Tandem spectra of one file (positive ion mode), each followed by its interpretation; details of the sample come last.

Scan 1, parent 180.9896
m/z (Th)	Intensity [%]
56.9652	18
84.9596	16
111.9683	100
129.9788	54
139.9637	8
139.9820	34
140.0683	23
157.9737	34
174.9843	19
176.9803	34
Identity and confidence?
Likely inorganic or metal-containing ion. RT 2.3 min.

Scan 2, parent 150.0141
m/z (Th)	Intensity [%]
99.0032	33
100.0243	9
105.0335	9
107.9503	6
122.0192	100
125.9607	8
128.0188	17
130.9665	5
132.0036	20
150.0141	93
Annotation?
Neutral losses: H2O to 132.0036, CO to 122.0192. Formula: undetermined. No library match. RT 2.3 min.

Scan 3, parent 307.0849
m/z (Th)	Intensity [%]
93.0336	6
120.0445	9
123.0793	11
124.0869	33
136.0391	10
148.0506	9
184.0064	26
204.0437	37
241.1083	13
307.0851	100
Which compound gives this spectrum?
Likely Cc1cc(C)nc(NS(=O)(=O)c2ccc(NC=O)cc2)n1 (C13H14N4O3S, [M+H]+). Likely class: Benzene and substituted derivatives. RT 2.3 min.
Candidates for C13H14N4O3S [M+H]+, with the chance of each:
  Cc1cc(C)nc(NS(=O)(=O)c2ccc(NC=O)cc2)n1: 0.73
  something else: 0.27
Peak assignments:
  93.0336 = C6H5O+
  120.0445 = C7H6NO+ (*c1ccc(NC=O)cc1)
  123.0793 = C6H9N3+•
  124.0869 = C6H10N3+ (*Nc1nc(C)cc(C)n1)
  136.0391 = C7H6NO2+
  148.0506 = C7H6N3O+
  184.0064 = C7H6NO3S+ (*S(=O)(=O)c1ccc(NC=O)cc1)
  204.0437 = C6H10N3O3S+
  241.1083 = C13H13N4O+ (H2O2S lost)
  307.0851 = C13H15N4O3S+ precursor

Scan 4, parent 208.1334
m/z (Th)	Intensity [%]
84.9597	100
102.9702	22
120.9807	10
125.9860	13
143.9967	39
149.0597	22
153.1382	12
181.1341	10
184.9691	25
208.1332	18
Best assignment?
Ion formula probably C12H18NO2+. Some main peaks are unassigned, so the spectrum may be mixed. RT 2.3 min.

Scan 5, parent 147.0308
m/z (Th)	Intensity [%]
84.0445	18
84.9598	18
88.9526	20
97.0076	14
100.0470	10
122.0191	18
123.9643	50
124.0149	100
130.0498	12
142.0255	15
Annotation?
Low-mass fragments fit 84.0445 C4H6NO+. Often a marker: 84.0445 (glutamate or glutamine fragment); isomers are possible. Formula: undetermined. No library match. RT 2.3 min.

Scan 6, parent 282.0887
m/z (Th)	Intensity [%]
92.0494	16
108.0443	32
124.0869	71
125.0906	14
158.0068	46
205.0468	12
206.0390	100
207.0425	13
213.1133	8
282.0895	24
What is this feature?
Low-mass fragments fit 124.0869 C6H10N3+, 108.0443 C6H6NO+, 92.0494 C6H6N+. Formula: undetermined. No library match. RT 2.3 min.

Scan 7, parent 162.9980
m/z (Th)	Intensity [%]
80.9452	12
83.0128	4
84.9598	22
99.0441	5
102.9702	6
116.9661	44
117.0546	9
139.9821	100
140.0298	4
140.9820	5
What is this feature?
Likely inorganic or metal-containing ion. A better scan would help confirm this. RT 2.4 min.

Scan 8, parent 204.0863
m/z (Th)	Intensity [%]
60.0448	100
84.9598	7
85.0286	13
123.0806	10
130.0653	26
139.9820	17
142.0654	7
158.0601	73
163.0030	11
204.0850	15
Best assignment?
Ion formula probably C8H14NO5+. A better scan would help confirm this. RT 2.4 min.

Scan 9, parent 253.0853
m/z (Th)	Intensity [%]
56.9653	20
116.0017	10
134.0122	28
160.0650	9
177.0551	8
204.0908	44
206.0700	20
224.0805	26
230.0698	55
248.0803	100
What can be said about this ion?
Probably not a sample metabolite as such: calcium adduct ion, CaC10H17N2O3+. RT 2.4 min.

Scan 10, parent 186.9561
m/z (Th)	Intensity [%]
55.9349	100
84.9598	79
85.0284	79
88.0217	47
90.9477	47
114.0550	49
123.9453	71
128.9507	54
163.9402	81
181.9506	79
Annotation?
Likely inorganic or metal-containing ion. RT 2.4 min.

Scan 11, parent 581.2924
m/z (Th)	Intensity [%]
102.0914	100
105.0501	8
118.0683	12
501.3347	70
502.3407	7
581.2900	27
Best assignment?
Neutral losses: SO3 to 501.3347. Low-mass fragments fit 102.0914 C5H12NO+. Formula: undetermined. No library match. RT 2.4 min.

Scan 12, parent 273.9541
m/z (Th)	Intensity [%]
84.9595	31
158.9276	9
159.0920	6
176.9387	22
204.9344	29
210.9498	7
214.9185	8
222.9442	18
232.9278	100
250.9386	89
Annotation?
Likely inorganic or metal-containing ion. RT 2.5 min.

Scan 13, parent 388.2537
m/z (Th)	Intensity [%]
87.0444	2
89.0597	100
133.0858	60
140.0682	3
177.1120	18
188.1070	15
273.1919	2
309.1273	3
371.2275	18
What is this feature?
Likely Octaethylene glycol, OCCOCCOCCOCCOCCOCCOCCOCCO (C16H34O9, [M+NH4]+). Likely class: Organooxygen compounds. RT 2.5 min.
Candidates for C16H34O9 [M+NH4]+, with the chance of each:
  Octaethylene glycol, OCCOCCOCCOCCOCCOCCOCCOCCO: 0.72
  something else: 0.28
Peak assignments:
  89.0597 = C4H9O2+ (*CCOCCO)
  133.0858 = C6H13O3+ (*CCOCCOCCO)
  177.1120 = C8H17O4+ (*CCOCCOCCOCCO)
  188.1070 = C12H14NO+
  371.2275 = C16H35O9+ (NH3 lost)

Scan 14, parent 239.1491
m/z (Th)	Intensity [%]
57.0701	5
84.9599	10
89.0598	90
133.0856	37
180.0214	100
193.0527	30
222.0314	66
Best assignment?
Ion formula probably C10H23O6+. Some main peaks are unassigned, so the spectrum may be mixed. RT 2.5 min.

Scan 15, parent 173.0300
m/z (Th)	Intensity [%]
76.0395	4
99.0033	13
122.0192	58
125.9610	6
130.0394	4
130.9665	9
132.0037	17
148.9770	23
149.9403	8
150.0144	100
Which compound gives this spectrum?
Likely inorganic or metal-containing ion. A better scan would help confirm this. RT 2.5 min.

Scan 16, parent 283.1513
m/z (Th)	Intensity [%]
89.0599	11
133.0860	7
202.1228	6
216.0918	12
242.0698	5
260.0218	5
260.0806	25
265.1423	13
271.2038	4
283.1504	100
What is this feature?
Ion formula probably C13H24NaO5+. This spectrum alone may not be enough to confirm it. RT 2.5 min.

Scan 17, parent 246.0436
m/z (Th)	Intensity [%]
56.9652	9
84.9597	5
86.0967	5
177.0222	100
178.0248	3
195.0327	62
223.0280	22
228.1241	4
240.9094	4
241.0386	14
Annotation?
Probably not a sample metabolite as such: calcium adduct ion, CaC11H12NO3+. RT 2.5 min.

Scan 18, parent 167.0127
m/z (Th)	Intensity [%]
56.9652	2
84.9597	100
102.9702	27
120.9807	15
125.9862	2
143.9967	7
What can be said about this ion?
Likely inorganic or metal-containing ion. RT 2.5 min.

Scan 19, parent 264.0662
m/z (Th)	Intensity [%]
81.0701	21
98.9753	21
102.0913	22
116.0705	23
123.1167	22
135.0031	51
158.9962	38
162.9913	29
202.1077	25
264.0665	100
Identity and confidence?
Low-mass fragments fit 116.0705 C5H10NO2+, 102.0913 C5H12NO+, 81.0701 C6H9+. Formula: undetermined. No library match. RT 2.5 min.

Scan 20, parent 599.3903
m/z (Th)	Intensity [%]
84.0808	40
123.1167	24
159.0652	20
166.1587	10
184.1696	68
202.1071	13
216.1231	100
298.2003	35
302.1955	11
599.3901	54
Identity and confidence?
Ion formula probably C31H55N2O9+. RT 2.5 min.
Peak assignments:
  84.0808 = C5H10N+
  123.1167 = C9H15+
  159.0652 = C7H11O4+
  166.1587 = C11H20N+
  184.1696 = C11H22NO+
  202.1071 = C9H16NO4+
  216.1231 = C10H18NO4+
  298.2003 = C16H28NO4+
  302.1955 = C15H28NO5+
  599.3901 = C31H55N2O9+ precursor

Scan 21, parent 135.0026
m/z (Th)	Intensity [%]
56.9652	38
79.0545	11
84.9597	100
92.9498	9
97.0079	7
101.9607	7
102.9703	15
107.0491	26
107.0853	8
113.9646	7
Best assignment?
Formula: undetermined. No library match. RT 2.5 min.

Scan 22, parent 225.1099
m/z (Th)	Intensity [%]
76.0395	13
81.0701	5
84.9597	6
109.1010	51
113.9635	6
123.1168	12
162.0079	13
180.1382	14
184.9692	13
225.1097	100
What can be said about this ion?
Likely formula C10H18O4 ([M+Na]+, ion C10H18NaO4+). Another ion of the same compound would help confirm this. RT 2.6 min.
Peak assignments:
  81.0701 = C6H9+
  109.1010 = C8H13+
  123.1168 = C9H15+
  225.1097 = C10H18NaO4+ precursor

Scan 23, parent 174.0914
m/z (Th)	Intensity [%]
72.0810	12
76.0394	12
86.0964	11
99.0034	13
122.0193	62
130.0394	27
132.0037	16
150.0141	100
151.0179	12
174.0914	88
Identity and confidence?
Low-mass fragments fit 130.0394 C7H4N3+. Formula: undetermined. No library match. RT 2.6 min.

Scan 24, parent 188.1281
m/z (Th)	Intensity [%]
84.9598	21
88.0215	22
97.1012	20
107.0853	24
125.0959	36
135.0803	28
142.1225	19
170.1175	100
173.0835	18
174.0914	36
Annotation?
Tentatively 9-amino-9-oxononanoic acid, NC(=O)CCCCCCCC(=O)O (C9H17NO3, [M+H]+). Likely class: Fatty Acyls. RT 2.6 min.
Candidates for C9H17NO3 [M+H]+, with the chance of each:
  9-amino-9-oxononanoic acid, NC(=O)CCCCCCCC(=O)O: 0.56
  something else: 0.44
Peak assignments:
  97.1012 = C7H13+ (C2H5NO3 lost)
  107.0853 = C8H11+ (CH7NO3 lost)
  125.0959 = C8H13O+ (CH5NO2 lost)
  135.0803 = C9H11O+ (2 H2O + NH3 lost)
  142.1225 = C8H16NO+ (CH2O2 lost)
  170.1175 = C9H16NO2+ (H2O lost)

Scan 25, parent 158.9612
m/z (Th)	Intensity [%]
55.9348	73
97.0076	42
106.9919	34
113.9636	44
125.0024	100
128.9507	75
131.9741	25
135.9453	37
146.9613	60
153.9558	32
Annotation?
Likely inorganic or metal-containing ion. RT 2.6 min.

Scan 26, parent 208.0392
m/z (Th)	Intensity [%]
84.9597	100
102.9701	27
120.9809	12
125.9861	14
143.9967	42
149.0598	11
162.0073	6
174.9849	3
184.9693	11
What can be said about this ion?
Probably not a sample metabolite as such: calcium adduct ion, CaC7H10N3O2+. RT 2.6 min.

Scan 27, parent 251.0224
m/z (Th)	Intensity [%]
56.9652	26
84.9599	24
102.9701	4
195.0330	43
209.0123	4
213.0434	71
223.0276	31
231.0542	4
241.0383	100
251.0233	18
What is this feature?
Probably not a sample metabolite as such: calcium adduct ion, CaC10H11O5+. RT 2.6 min.

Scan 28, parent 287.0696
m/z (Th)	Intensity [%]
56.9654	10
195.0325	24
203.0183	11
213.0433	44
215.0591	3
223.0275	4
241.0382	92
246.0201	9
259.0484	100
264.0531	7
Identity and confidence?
Likely metal adduct ion. RT 2.6 min.

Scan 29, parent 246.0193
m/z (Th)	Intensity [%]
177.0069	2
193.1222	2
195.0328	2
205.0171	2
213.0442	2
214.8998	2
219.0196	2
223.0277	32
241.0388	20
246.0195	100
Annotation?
Likely metal adduct ion. RT 2.6 min.

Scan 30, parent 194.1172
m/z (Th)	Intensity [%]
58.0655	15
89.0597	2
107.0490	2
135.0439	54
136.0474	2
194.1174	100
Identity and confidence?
Tentatively (4-carboxyphenyl)methyl-trimethylazanium, C[N+](C)(C)Cc1ccc(C(=O)O)cc1 (C11H16NO2, [M]+). RT 2.6 min.
Candidates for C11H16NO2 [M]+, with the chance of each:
  (4-carboxyphenyl)methyl-trimethylazanium, C[N+](C)(C)Cc1ccc(C(=O)O)cc1: 0.58
  (3-carboxyphenyl)methyl-trimethylazanium, C[N+](C)(C)Cc1cccc(C(=O)O)c1: 0.06
  something else: 0.36
Peak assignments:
  58.0655 = C3H8N+
  135.0439 = C8H7O2+ (C3H9N lost)
  194.1174 = C11H16NO2+ precursor

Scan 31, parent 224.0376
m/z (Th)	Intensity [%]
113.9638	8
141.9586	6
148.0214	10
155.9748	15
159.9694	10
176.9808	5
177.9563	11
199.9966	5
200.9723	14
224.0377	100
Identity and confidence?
Likely inorganic or metal-containing ion. RT 2.6 min.

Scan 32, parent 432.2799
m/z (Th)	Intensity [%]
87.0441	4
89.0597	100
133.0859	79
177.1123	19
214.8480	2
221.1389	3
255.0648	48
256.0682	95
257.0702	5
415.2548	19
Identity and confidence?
Tentatively Nonaethylene glycol, OCCOCCOCCOCCOCCOCCOCCOCCOCCO (C18H38O10, [M+NH4]+). Likely class: Organooxygen compounds. RT 2.6 min.
Candidates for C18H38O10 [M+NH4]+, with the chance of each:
  Nonaethylene glycol, OCCOCCOCCOCCOCCOCCOCCOCCOCCO: 0.67
  something else: 0.33
Peak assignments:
  87.0441 = C4H7O2+
  89.0597 = C4H9O2+
  133.0859 = C6H13O3+
  177.1123 = C8H17O4+
  415.2548 = C18H39O10+ (NH3 lost)

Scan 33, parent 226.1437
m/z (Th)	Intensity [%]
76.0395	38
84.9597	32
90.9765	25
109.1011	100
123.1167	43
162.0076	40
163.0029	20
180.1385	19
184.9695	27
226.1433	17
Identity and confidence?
Likely formula C12H19NO3 ([M+H]+, ion C12H20NO3+). Likely class: Carboxylic acids and derivatives. RT 2.7 min.
Peak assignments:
  76.0395 = C2H6NO2+
  109.1011 = C8H13+
  123.1167 = C9H15+
  180.1385 = C11H18NO+ (CH2O2 lost)
  226.1433 = C12H20NO3+ precursor

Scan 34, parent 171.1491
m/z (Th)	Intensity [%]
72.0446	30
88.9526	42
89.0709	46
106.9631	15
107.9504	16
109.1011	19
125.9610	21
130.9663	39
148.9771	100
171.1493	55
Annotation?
Ion formula probably C9H19N2O+. Some main peaks are unassigned, so the spectrum may be mixed. RT 2.7 min.
